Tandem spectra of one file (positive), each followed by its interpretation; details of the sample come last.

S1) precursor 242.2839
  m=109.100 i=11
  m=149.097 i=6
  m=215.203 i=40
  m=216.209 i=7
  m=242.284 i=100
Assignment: Ion formula probably C16H36N+. RT 474 s.

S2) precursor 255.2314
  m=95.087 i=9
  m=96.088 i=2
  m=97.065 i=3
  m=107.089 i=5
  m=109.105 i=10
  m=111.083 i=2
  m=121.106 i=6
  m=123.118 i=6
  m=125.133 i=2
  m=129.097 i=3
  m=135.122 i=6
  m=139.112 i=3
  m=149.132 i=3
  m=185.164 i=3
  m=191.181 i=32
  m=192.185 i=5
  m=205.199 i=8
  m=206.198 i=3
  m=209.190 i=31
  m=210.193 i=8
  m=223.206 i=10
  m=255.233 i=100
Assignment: Ion formula C16H31O2+; adduct and structure open. This scan alone may not settle the call. RT 471 s.

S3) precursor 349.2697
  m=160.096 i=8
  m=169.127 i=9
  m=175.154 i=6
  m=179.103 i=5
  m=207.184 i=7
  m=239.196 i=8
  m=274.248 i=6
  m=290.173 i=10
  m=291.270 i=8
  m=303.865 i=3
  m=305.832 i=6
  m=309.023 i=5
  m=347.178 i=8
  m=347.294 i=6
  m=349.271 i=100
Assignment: Ion formula C20H38NaO3+; adduct and structure open. Another ion of the same compound would help confirm this. RT 476 s.

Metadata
Source: Homo sapiens
Acquired on: maXis
Preparation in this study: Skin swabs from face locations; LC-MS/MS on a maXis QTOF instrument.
Time: day 14, 88 hours after use
Material: facial skin swab
Treatment: Colgate facial cleanser
Study: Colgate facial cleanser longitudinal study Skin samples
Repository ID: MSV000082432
